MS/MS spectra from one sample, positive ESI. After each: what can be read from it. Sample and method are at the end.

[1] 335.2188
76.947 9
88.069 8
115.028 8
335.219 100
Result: Tentative composition C18H32NaO4+. Retention 336 s.

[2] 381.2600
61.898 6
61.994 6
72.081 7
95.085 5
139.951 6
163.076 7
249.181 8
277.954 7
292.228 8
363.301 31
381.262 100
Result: Fragments with one fitting formula: 95.085 C7H11+, 72.081 C4H10N+. Formula: undetermined. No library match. Retention 291 s.

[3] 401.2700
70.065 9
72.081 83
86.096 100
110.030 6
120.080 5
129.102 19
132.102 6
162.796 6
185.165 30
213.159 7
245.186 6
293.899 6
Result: Fragments with one fitting formula: 132.102 C6H14NO2+, 120.080 C8H10N+, 86.096 C5H12N+, 72.081 C4H10N+, 70.065 C4H8N+. Formula: undetermined. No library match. Retention 179 s.

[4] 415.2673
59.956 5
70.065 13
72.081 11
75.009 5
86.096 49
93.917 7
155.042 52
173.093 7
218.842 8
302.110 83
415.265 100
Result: Fragments with one fitting formula: 86.096 C5H12N+, 72.081 C4H10N+, 70.065 C4H8N+. Formula: undetermined. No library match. Retention 177 s.

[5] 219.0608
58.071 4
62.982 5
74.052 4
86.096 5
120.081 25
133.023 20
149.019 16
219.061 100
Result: Formula: undetermined. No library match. Retention 128 s.

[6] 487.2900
70.065 12 C4H8N+
72.081 56 C4H10N+
84.081 9 C5H10N+
86.096 100 C5H12N+
110.070 9 C5H8N3+
129.102 16 C6H13N2O+
130.050 8 C5H8NO3+
133.061 37 C4H9N2O3+
143.118 43 C7H15N2O+
157.133 26 C8H17N2O+
159.076 11 C6H11N2O3+
169.066 7
171.113 11 C8H15N2O2+
200.139 9 C9H18N3O2+
228.135 9
242.150 27 C11H20N3O3+
282.330 8
286.141 9
Result: C21H39N6O7+; most likely C21H38N6O7 as [M+H]+. No structure assigned. (p = 0.75). Retention 139 s.

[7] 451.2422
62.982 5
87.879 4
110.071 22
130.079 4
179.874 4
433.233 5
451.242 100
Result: Mass differences fit H2O to 433.233. Fragments with one fitting formula: 110.071 C5H8N3+. Formula: undetermined. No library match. Retention 243 s.

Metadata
Organism or sample type: Rattus
Instrument: Q Exactive
Preparation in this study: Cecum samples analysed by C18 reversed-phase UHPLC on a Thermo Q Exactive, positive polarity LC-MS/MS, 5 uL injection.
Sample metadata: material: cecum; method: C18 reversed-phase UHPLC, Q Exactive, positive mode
Title: SEED - Rat Cecum
Tags: SEED, CMI, rat, cecum
